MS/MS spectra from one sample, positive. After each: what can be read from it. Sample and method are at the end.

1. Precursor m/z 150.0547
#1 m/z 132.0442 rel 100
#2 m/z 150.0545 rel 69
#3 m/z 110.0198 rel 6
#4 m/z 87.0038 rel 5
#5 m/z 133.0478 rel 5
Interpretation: Likely formula C8H7NO2 ([M+H]+, ion C8H8NO2+). This scan alone may not settle the call. Confidence 0.87. RT 8.4 min.
Assigned peaks: 132.0442 C8H6NO+ loss of H2O; 150.0545 precursor

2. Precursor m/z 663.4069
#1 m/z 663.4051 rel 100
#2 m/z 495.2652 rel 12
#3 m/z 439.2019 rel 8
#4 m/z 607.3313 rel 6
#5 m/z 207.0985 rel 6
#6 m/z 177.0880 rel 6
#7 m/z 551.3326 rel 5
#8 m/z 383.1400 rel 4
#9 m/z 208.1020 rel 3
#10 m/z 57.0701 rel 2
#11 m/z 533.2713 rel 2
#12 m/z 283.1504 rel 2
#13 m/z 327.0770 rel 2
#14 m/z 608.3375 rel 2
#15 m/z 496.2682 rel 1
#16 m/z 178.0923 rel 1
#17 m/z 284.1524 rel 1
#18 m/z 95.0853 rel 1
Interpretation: Small ions: 95.0853 C7H11+, 57.0701 C4H9+. RT 9.3 min.

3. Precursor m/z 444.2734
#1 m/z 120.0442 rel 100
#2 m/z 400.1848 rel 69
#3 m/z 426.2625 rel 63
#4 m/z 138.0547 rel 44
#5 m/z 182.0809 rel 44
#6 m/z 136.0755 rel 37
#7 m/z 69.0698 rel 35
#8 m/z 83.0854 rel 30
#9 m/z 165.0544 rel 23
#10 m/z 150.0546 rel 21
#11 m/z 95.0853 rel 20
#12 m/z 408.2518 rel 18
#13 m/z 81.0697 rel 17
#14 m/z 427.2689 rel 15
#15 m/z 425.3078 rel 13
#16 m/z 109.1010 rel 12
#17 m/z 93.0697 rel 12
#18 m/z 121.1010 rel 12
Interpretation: Likely formula C26H37NO5 ([M+H]+, ion C26H38NO5+). Confidence 0.84. RT 7.3 min.
Assigned peaks: 69.0698 C5H9+; 81.0697 C6H9+; 83.0854 C6H11+; 93.0697 C7H9+; 95.0853 C7H11+; 109.1010 C8H13+; 120.0442 C7H6NO+; 136.0755 C8H10NO+; 138.0547 C7H8NO2+; 150.0546 C8H8NO2+; 165.0544 C9H9O3+; 182.0809 C9H12NO3+; 408.2518 C26H34NO3+ loss of 2 H2O; 426.2625 C26H36NO4+ loss of H2O

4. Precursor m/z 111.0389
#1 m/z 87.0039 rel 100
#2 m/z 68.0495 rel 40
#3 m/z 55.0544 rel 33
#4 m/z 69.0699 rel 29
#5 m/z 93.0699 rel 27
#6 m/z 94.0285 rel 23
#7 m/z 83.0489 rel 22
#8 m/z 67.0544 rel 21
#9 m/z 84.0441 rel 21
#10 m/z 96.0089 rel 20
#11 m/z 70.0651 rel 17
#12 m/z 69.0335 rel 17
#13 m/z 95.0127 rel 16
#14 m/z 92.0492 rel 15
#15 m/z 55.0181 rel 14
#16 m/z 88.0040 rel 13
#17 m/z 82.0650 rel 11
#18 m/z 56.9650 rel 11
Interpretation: Not annotated. RT 5.6 min.

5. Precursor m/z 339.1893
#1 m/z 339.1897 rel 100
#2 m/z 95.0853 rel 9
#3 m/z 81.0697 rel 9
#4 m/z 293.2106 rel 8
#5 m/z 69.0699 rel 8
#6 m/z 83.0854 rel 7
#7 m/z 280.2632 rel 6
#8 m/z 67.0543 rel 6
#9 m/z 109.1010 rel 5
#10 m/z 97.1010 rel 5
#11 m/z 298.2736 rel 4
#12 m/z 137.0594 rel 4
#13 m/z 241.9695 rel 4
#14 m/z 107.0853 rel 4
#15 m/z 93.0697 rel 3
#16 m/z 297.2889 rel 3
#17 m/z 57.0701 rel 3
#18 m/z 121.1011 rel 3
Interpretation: Small ions: 109.1010 C8H13+, 107.0853 C8H11+, 97.1010 C7H13+, 95.0853 C7H11+, 93.0697 C7H9+, 83.0854 C6H11+, 81.0697 C6H9+, 69.0699 C5H9+, 67.0543 C5H7+, 57.0701 C4H9+. RT 6.8 min.

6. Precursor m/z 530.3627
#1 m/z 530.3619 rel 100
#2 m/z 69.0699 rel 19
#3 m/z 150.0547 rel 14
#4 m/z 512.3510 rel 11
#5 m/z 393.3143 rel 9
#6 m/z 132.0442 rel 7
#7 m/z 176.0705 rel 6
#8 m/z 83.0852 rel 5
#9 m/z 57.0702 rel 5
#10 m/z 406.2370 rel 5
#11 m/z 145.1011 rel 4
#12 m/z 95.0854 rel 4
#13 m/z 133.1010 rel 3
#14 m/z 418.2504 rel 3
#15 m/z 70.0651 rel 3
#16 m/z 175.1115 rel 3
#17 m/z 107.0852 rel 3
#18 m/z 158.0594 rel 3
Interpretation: Candidate ion formulas, none certain: C35H48NO3+, score 0.83. If C35H48NO3+: assigned ions: 512.3510 C35H46NO2+, 406.2370 C26H32NO3+, 393.3143 C28H41O+, 176.0705 C10H10NO2+, 175.1115 C12H15O+, 158.0594 C10H8NO+, 150.0547 C8H8NO2+, 145.1011 C11H13+, 133.1010 C10H13+, 132.0442 C8H6NO+, 107.0852 C8H11+, 95.0854 C7H11+, 83.0852 C6H11+, 70.0651 C4H8N+, 69.0699 C5H9+, 57.0702 C4H9+. RT 9.7 min.

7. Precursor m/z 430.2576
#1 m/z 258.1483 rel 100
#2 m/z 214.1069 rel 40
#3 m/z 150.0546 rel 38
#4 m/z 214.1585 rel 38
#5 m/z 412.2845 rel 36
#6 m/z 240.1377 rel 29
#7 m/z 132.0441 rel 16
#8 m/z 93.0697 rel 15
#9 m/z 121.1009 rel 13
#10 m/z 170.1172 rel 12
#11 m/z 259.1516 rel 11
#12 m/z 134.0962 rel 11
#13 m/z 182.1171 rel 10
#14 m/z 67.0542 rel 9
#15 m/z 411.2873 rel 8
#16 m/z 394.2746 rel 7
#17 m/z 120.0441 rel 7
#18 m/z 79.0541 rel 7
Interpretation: Ion formula probably C25H36NO5+. Confidence 0.82. RT 6.5 min.
Assigned peaks: 67.0542 C5H7+; 79.0541 C6H7+; 93.0697 C7H9+; 120.0441 C7H6NO+; 132.0441 C8H6NO+; 134.0962 C9H12N+; 150.0546 C8H8NO2+; 170.1172 C9H16NO2+; 182.1171 C10H16NO2+; 214.1069 C10H16NO4+; 214.1585 C15H20N+; 240.1377 C16H18NO+; 258.1483 C16H20NO2+

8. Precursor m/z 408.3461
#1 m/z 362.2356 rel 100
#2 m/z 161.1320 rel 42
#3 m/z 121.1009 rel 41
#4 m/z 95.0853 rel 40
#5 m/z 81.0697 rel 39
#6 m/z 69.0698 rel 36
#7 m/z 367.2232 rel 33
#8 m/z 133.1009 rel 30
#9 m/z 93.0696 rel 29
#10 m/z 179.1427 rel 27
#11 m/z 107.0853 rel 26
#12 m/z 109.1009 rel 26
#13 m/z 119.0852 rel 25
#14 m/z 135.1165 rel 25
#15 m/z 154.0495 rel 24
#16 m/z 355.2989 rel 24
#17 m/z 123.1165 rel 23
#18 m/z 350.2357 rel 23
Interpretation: The ion is C25H46NO3+. Confidence 1.00. RT 7.1 min.
Assigned peaks: 69.0698 C5H9+; 81.0697 C6H9+; 93.0696 C7H9+; 95.0853 C7H11+; 107.0853 C8H11+; 109.1009 C8H13+; 119.0852 C9H11+; 123.1165 C9H15+; 133.1009 C10H13+; 135.1165 C10H15+; 154.0495 C7H8NO3+; 161.1320 C12H17+; 179.1427 C12H19O+; 355.2989 C25H39O+ loss of 2 H2O + NH3

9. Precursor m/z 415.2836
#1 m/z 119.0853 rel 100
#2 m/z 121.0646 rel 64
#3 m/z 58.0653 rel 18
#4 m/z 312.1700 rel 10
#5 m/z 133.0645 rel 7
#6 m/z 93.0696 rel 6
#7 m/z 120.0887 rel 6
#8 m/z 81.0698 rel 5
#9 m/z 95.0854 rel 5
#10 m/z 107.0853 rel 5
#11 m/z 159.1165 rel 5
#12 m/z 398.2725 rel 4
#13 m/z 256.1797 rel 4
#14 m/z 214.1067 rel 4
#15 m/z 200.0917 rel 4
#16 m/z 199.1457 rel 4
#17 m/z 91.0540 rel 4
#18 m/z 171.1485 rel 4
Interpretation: Likely formula C26H38O4 ([M+H]+, ion C26H39O4+). Confidence 0.82. RT 6.4 min.
Assigned peaks: 81.0698 C6H9+; 93.0696 C7H9+; 95.0854 C7H11+; 107.0853 C8H11+; 119.0853 C9H11+; 121.0646 C8H9O+; 133.0645 C9H9O+; 159.1165 C12H15+

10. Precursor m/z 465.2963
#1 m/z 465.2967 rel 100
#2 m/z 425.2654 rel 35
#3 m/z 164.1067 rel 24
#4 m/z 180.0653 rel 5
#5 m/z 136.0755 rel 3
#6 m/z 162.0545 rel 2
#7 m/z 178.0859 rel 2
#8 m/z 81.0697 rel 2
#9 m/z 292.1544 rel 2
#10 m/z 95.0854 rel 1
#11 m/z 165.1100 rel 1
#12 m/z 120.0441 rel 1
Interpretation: Small ions: 164.1067 C10H14NO+, 136.0755 C8H10NO+. RT 5.6 min.

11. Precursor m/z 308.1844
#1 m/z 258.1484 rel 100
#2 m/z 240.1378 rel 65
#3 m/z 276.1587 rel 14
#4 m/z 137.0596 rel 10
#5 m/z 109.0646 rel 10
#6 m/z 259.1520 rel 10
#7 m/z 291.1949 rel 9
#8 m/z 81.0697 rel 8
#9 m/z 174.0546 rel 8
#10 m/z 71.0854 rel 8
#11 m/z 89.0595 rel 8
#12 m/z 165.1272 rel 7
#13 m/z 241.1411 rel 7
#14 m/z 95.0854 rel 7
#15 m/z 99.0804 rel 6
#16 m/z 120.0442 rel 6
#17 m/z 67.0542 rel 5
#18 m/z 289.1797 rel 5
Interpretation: The ion is C17H26NO4+. This scan alone may not settle the call. Confidence 0.94. RT 5.6 min.
Assigned peaks: 67.0542 C5H7+; 71.0854 C5H11+; 81.0697 C6H9+; 95.0854 C7H11+; 99.0804 C6H11O+; 109.0646 C7H9O+; 120.0442 C7H6NO+; 137.0596 C8H9O2+; 165.1272 C11H17O+; 240.1378 C16H18NO+ loss of CH8O3; 258.1484 C16H20NO2+ loss of CH6O2; 276.1587 C16H22NO3+ loss of CH4O

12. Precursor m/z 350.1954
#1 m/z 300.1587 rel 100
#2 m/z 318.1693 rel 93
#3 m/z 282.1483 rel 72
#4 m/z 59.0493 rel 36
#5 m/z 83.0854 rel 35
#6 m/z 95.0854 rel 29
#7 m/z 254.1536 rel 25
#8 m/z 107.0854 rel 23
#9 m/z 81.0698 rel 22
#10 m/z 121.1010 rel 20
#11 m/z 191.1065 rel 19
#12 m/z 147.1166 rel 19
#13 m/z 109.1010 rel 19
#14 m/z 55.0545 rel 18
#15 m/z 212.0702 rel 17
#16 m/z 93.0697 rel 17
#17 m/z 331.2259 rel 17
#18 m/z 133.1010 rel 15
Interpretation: Ion formula probably C19H28NO5+. Confidence 0.83. RT 5.5 min.
Assigned peaks: 55.0545 C4H7+; 59.0493 C3H7O+; 81.0698 C6H9+; 83.0854 C6H11+; 93.0697 C7H9+; 95.0854 C7H11+; 107.0854 C8H11+; 109.1010 C8H13+; 133.1010 C10H13+; 147.1166 C11H15+; 191.1065 C12H15O2+; 254.1536 C17H20NO+ loss of C2H8O4; 282.1483 C18H20NO2+ loss of CH8O3; 300.1587 C18H22NO3+ loss of CH6O2; 318.1693 C18H24NO4+ loss of CH4O

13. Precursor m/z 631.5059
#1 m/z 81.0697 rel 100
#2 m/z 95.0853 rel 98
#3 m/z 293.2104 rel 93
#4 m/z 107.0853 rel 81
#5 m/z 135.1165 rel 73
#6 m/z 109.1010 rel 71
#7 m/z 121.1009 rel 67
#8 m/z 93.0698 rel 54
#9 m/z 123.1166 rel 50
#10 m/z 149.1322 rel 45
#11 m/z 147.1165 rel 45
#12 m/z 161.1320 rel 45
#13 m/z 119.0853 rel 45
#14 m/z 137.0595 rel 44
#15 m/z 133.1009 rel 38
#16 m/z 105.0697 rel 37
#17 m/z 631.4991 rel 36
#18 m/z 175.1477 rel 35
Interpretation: Candidate ion formulas, none certain: C43H67O3+, score 0.43. Small ions: 161.1320 C12H17+, 149.1322 C11H17+, 147.1165 C11H15+, 137.0595 C8H9O2+, 135.1165 C10H15+, 133.1009 C10H13+, 123.1166 C9H15+, 119.0853 C9H11+, 109.1010 C8H13+, 107.0853 C8H11+, 105.0697 C8H9+, 95.0853 C7H11+, 93.0698 C7H9+, 81.0697 C6H9+. RT 9.9 min.

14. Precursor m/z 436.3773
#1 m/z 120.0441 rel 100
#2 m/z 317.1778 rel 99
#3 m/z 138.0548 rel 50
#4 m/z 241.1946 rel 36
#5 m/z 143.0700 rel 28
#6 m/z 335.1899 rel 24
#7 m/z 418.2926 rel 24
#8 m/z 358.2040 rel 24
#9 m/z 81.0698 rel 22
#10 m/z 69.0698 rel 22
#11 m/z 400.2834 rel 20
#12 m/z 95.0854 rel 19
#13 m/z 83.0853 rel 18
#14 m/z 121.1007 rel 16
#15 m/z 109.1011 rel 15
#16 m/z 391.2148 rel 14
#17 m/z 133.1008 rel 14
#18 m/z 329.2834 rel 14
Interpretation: Ion formula probably C27H50NO3+. Likely class: Steroids and steroid derivatives. Confidence 0.88. RT 7.1 min.
Assigned peaks: 69.0698 C5H9+; 81.0698 C6H9+; 83.0853 C6H11+; 95.0854 C7H11+; 109.1011 C8H13+; 133.1008 C10H13+; 143.0700 C7H11O3+

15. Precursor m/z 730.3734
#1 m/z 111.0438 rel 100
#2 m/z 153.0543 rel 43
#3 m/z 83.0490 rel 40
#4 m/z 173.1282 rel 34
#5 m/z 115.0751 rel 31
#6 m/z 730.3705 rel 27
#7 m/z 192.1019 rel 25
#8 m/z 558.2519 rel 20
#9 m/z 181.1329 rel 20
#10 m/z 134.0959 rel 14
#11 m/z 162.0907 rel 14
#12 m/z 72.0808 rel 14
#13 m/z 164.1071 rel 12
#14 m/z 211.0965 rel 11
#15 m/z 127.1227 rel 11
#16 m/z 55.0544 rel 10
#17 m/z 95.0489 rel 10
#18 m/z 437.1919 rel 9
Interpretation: Small ions: 173.1282 C8H17N2O2+, 164.1071 C10H14NO+, 153.0543 C8H9O3+, 134.0959 C9H12N+, 127.1227 C7H15N2+, 115.0751 C6H11O2+, 111.0438 C6H7O2+, 95.0489 C6H7O+, 83.0490 C5H7O+, 72.0808 C4H10N+, 55.0544 C4H7+. RT 6.2 min.

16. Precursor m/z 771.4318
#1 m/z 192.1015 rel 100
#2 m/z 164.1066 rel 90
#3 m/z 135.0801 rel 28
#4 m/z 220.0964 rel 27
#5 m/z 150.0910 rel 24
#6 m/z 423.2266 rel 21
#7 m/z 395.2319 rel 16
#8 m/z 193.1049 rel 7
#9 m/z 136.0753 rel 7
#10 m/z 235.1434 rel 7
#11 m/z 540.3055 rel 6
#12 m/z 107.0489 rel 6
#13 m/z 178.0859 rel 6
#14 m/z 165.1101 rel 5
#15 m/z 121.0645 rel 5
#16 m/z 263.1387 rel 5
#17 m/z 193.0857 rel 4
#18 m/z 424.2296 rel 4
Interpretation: Small ions: 164.1066 C10H14NO+, 150.0910 C9H12NO+, 136.0753 C8H10NO+, 135.0801 C9H11O+, 107.0489 C7H7O+. RT 6.4 min.

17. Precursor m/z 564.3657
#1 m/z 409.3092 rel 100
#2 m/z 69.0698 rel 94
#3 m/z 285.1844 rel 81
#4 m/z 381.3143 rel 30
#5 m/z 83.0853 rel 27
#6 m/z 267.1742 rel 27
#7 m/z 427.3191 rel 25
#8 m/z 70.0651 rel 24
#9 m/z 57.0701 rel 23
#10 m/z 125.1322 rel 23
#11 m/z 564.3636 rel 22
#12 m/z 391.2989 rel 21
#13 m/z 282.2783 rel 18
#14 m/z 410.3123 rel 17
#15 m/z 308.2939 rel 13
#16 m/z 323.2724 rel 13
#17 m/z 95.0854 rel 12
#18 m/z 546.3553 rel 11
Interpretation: Candidate ion formulas, none certain: C35H50NO5+, score 0.65. If C35H50NO5+: fragment formulas: 546.3553 C35H48NO4+, 427.3191 C28H43O3+, 409.3092 C28H41O2+, 391.2989 C28H39O+, 381.3143 C27H41O+, 323.2724 C24H35+, 308.2939 C20H38NO+, 285.1844 C19H25O2+, 282.2783 C18H36NO+, 267.1742 C19H23O+, 125.1322 C9H17+, 95.0854 C7H11+, 83.0853 C6H11+, 70.0651 C4H8N+, 69.0698 C5H9+, 57.0701 C4H9+. Losses from the precursor: H2O to 546.3553. RT 9.0 min.

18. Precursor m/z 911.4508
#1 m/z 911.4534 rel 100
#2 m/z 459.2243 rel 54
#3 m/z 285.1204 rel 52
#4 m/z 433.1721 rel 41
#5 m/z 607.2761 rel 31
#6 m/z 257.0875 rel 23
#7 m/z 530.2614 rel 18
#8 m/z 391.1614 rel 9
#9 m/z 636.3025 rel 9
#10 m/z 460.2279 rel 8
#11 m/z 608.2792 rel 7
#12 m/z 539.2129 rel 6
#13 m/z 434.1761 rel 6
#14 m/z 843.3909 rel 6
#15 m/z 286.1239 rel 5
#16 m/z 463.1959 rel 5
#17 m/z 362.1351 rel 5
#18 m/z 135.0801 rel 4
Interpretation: Losses from the precursor: C5H8 to 843.3909. Small ions: 135.0801 C9H11O+. RT 8.0 min.

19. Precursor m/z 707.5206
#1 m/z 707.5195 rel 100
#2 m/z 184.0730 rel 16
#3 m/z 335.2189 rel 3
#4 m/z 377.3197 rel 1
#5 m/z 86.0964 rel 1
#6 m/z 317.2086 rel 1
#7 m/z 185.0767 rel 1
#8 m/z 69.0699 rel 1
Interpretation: Small ions: 86.0964 C5H12N+, 69.0699 C5H9+. RT 7.9 min.

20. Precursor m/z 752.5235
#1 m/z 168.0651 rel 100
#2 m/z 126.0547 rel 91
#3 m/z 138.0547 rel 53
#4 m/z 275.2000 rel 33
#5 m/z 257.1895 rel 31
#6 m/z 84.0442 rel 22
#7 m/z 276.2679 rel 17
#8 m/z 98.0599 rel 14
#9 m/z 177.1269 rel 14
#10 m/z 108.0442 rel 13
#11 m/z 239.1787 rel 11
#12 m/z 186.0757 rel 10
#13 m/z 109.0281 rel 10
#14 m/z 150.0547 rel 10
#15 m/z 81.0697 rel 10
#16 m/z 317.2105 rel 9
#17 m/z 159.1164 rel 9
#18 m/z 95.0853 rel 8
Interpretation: Candidate ion formulas, none certain: C49H70NO5+, score 0.56; C42H75NO8P+, score 0.08. If C49H70NO5+: fragment formulas: 317.2105 C20H29O3+, 276.2679 C19H34N+, 275.2000 C18H27O2+, 257.1895 C18H25O+, 239.1787 C18H23+, 186.0757 C8H12NO4+, 177.1269 C12H17O+, 168.0651 C8H10NO3+, 159.1164 C12H15+, 150.0547 C8H8NO2+, 109.0281 C6H5O2+, 95.0853 C7H11+, 81.0697 C6H9+. RT 9.7 min.

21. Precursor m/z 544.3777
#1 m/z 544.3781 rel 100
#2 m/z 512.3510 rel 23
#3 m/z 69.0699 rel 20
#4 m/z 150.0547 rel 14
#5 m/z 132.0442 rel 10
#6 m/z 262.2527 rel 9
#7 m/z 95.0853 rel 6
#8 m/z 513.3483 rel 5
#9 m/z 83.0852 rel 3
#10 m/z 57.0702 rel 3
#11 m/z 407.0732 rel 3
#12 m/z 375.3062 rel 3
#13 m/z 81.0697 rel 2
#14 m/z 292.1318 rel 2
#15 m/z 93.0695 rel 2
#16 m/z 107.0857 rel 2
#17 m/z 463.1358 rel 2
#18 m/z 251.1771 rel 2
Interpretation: Candidate ion formulas, none certain: C36H50NO3+, score 0.62. If C36H50NO3+: assigned ions: 512.3510 C35H46NO2+, 292.1318 C19H18NO2+, 262.2527 C18H32N+, 150.0547 C8H8NO2+, 132.0442 C8H6NO+, 107.0857 C8H11+, 95.0853 C7H11+, 93.0695 C7H9+, 83.0852 C6H11+, 81.0697 C6H9+, 69.0699 C5H9+, 57.0702 C4H9+. Losses from the precursor: CH4O to 512.3510. RT 10.5 min.

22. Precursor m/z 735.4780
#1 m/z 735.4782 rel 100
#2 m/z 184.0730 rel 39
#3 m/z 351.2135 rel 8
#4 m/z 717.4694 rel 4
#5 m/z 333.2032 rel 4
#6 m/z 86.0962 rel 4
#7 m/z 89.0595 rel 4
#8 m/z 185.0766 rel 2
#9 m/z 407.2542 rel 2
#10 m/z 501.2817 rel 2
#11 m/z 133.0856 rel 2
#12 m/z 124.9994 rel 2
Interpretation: Losses from the precursor: H2O to 717.4694. Small ions: 89.0595 C4H9O2+, 86.0962 C5H12N+. RT 6.9 min.

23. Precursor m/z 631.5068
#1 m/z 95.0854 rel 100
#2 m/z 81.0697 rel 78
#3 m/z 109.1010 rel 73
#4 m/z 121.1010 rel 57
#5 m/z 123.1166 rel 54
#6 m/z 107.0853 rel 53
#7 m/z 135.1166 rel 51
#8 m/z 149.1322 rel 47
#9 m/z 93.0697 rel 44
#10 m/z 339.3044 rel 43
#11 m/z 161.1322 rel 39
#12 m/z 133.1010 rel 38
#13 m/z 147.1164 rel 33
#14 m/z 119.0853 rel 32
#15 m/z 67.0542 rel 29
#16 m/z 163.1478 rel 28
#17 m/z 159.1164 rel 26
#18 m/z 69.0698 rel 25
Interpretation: Candidate ion formulas, none certain: C43H67O3+, score 0.79. If C43H67O3+: fragment formulas: 339.3044 C25H39+, 163.1478 C12H19+, 161.1322 C12H17+, 159.1164 C12H15+, 149.1322 C11H17+, 147.1164 C11H15+, 135.1166 C10H15+, 133.1010 C10H13+, 123.1166 C9H15+, 119.0853 C9H11+, 109.1010 C8H13+, 107.0853 C8H11+, 95.0854 C7H11+, 93.0697 C7H9+, 81.0697 C6H9+, 69.0698 C5H9+, 67.0542 C5H7+. RT 9.4 min.

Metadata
Species: Alternaria
MS platform: Q Exactive
Sample: method: C18 reverse phase, positive ESI, Q Exactive; time: 3 weeks; material: fungal culture extract; extract: ethyl acetate
Study: Chemical and Genetic Fungal Diversity
